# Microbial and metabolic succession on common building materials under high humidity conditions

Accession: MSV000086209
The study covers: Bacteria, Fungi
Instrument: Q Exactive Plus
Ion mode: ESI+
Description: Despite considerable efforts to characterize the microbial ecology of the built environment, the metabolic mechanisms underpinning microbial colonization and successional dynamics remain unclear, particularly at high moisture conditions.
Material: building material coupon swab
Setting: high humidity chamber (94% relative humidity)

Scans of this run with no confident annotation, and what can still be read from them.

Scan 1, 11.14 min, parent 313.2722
- ≤ 10 %: 57.0340 [C3H5O+], 67.0546 [C5H7+], 71.0859 [C5H11+], 83.0856 [C6H11+], 85.1016 [C6H13+], 109.1013 [C8H13+]
- 10–40 %: 57.0704 [C4H9+], 81.0702 [C6H9+], 95.0858 [C7H11+], 313.2729 [C19H37O3+ (precursor)]
- > 40 %: 91.0545 [C7H7+], 149.0228
Result: A weak lead: MG 16:0, C19H38O4, [M+H-H2O]+.

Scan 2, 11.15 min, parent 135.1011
- ≤ 10 %: 57.0342 [C3H5O+ (loss of C3H10O2)]
- 10–40 %: 69.0340 [C4H5O+ (loss of C2H10O2)], 89.0601 [C4H9O2+ (loss of C2H6O)]
- > 40 %: 73.0653 [C4H9O+ (piece *CCOCC)]
Result: [M+H]+ of C6H14O3, probably 2-(2-Ethoxyethoxy)ethanol, CCOCCOCCO. Likely class: Organooxygen compounds.
Candidates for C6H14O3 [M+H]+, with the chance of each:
  2-(2-Ethoxyethoxy)ethanol, CCOCCOCCO (0.77)
  none of these (0.23)

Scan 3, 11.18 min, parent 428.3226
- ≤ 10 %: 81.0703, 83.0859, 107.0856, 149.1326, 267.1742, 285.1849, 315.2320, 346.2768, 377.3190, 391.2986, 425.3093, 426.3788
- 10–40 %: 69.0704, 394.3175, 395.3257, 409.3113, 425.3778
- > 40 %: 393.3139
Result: Small ions: 83.0859 C6H11+, 81.0703 C6H9+, 69.0704 C5H9+.

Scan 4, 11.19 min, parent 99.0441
- 10–40 %: 83.0859
- > 40 %: 69.0339 [C4H5O+ (loss of CH2O)], 99.0442 [C5H7O2+ (precursor)]
Result: Composition C5H7O2+; not identified further. A better scan would help confirm this.

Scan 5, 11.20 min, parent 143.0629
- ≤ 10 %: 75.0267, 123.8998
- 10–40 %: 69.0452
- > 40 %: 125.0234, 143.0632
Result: Composition C6H11N2S+; not identified further. A better scan would help confirm this.

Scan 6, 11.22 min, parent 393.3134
- ≤ 10 %: 83.0858 [C6H11+], 109.1011 [C8H13+], 199.1118 [C14H15O+], 211.1473 [C16H19+], 215.1423, 241.1582, 253.1580
- 10–40 %: 69.0703 [C5H9+], 267.1731 [C19H23O+], 269.1857
- > 40 %: 268.1810 [C19H24O+•], 393.3139 [C28H41O+ (precursor)]
Result: Tentatively Ergosta-4,6,8(14),22-tetraen-3-one, CC(C)C(C)C=CC(C)C1CCC2=C3C=CC4=CC(=O)CCC4(C)C3CCC21C (C28H40O, [M+H]+).
Candidates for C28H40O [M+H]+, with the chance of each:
  Ergosta-4,6,8(14),22-tetraen-3-one, CC(C)C(C)C=CC(C)C1CCC2=C3C=CC4=CC(=O)CCC4(C)C3CCC21C (0.67)
  none of these (0.33)

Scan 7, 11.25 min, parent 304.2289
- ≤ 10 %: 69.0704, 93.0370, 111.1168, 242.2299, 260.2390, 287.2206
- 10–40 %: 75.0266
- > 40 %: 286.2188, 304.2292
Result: Losses from the precursor: H2O to 286.2188. Ranked ion formulas (unconfirmed): C16H34NO2S+, score 0.55. Top candidate: [M+H]+ of C16H33NO2S. If C16H34NO2S+: peaks explained: 286.2188 C16H32NOS+, 111.1168 C8H15+, 93.0370 C3H9OS+, 75.0266 C3H7S+, 69.0704 C5H9+.

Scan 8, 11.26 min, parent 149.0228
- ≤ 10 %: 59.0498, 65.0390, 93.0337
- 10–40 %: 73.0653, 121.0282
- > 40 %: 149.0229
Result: Composition C8H5O3+; not identified further.

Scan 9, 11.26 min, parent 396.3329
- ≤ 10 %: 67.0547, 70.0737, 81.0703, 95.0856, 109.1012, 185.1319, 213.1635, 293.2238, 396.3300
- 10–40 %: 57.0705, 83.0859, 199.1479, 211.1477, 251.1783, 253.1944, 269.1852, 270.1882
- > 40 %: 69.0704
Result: Small ions: 109.1012 C8H13+, 95.0856 C7H11+, 83.0859 C6H11+, 81.0703 C6H9+, 69.0704 C5H9+, 67.0547 C5H7+, 57.0705 C4H9+.

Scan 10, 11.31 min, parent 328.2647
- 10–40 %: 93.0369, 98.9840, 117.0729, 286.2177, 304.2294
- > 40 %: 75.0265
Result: Losses from the precursor: C3H6 to 286.2177. Ranked ion formulas (unconfirmed): C19H38NOS+, score 0.31.

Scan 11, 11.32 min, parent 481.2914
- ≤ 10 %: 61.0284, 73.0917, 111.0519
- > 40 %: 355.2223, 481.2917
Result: Tentative composition C23H46O8P+. This ion alone may not settle the call.

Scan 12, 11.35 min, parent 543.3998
- ≤ 10 %: 139.0109, 246.0193, 355.6925, 400.1320
- 10–40 %: 484.3814
- > 40 %: 483.3795 [C30H52NaO3+ (loss of C2H4O2)], 543.3990 [C32H56NaO5+ (precursor)]
Result: Tentative composition C32H56NaO5+.

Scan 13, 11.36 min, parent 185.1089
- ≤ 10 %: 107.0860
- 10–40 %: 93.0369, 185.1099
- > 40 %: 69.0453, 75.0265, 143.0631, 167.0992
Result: Losses from the precursor: H2O to 167.0992, C3H6 to 143.0631.

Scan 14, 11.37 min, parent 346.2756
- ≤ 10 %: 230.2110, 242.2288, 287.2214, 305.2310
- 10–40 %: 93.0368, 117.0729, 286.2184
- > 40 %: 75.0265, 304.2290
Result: Losses from the precursor: C3H6 to 304.2290. Ranked ion formulas (unconfirmed): C19H40NO2S+, score 0.21.

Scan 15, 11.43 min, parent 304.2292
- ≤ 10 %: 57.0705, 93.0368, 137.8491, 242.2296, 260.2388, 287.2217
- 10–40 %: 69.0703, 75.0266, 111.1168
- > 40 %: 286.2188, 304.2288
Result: Losses from the precursor: H2O to 286.2188. Ranked ion formulas (unconfirmed): C16H34NO2S+, score 0.56. Top candidate: [M+H]+ of C16H33NO2S. If C16H34NO2S+: peaks explained: 286.2188 C16H32NOS+, 111.1168 C8H15+, 93.0368 C3H9OS+, 75.0266 C3H7S+, 69.0703 C5H9+, 57.0705 C4H9+.

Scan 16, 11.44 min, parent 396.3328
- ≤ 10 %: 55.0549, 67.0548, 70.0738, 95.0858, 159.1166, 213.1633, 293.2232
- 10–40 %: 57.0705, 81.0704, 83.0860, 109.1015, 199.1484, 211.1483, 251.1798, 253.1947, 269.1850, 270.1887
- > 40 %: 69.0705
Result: Small ions: 159.1166 C12H15+, 109.1015 C8H13+, 95.0858 C7H11+, 83.0860 C6H11+, 81.0704 C6H9+, 69.0705 C5H9+, 67.0548 C5H7+, 57.0705 C4H9+.

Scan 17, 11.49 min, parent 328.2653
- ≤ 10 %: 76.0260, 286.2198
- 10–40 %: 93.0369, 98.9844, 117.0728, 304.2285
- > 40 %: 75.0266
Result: Ranked ion formulas (unconfirmed): C19H38NOS+, score 0.43.

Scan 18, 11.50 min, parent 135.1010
- ≤ 10 %: 57.0342 [C3H5O+ (loss of C3H10O2)]
- 10–40 %: 69.0340 [C4H5O+ (loss of C2H10O2)], 89.0601 [C4H9O2+ (loss of C2H6O)]
- > 40 %: 73.0653 [C4H9O+ (piece *CCOCC)]
Result: [M+H]+ of C6H14O3, probably 2-(2-Ethoxyethoxy)ethanol, CCOCCOCCO.
Candidates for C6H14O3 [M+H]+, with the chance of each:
  2-(2-Ethoxyethoxy)ethanol, CCOCCOCCO (0.77)
  none of these (0.23)

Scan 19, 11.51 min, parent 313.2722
- ≤ 10 %: 57.0705 [C4H9+], 81.0703, 92.0582, 95.0856 [C7H11+]
- 10–40 %: 313.2722 [C19H37O3+ (precursor)]
- > 40 %: 91.0545 [C7H7+], 149.0231
Result: A weak lead: MG 16:0, C19H38O4, [M+H-H2O]+.

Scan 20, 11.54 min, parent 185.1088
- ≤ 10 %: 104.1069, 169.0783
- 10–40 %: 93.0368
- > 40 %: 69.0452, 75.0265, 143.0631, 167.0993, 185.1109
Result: Losses from the precursor: H2O to 167.0993, C3H6 to 143.0631.

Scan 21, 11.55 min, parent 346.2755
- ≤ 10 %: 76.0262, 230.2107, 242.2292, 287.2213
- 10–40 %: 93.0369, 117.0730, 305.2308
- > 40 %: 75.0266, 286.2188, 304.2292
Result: Losses from the precursor: C3H6 to 304.2292. Ranked ion formulas (unconfirmed): C19H40NO2S+, score 0.12.

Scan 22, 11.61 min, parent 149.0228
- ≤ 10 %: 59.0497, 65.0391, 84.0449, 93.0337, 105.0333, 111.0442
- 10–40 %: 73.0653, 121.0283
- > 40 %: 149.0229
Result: Composition C8H5O3+; not identified further.

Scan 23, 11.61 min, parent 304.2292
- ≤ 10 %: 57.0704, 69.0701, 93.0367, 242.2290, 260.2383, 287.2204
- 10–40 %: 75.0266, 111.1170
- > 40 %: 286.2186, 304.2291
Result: Losses from the precursor: H2O to 286.2186. Ranked ion formulas (unconfirmed): C16H34NO2S+, score 0.62. Top candidate: [M+H]+ of C16H33NO2S. If C16H34NO2S+: main product ions: 286.2186 C16H32NOS+, 111.1170 C8H15+, 93.0367 C3H9OS+, 75.0266 C3H7S+, 69.0701 C5H9+, 57.0704 C4H9+.

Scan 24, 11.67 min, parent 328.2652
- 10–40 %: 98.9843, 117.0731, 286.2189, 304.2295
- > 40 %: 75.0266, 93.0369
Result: Losses from the precursor: C3H6 to 286.2189. Ranked ion formulas (unconfirmed): C19H38NOS+, score 0.50. Top candidate: [M+H]+ of C19H37NOS. If C19H38NOS+: fragments: 286.2189 C16H32NOS+, 117.0731 C6H13S+, 93.0369 C3H9OS+, 75.0266 C3H7S+.

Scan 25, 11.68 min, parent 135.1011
- ≤ 10 %: 57.0341, 69.0339 [C4H5O+ (loss of C2H10O2)], 117.0912 [C6H13O2+ (loss of H2O)]
- 10–40 %: 89.0598 [C4H9O2+ (loss of C2H6O)]
- > 40 %: 73.0653 [C4H9O+ (piece *CCOCC)]
Result: [M+H]+ of C6H14O3, probably 2-(2-Ethoxyethoxy)ethanol, CCOCCOCCO.
Candidates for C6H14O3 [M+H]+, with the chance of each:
  2-(2-Ethoxyethoxy)ethanol, CCOCCOCCO (0.80)
  none of these (0.20)
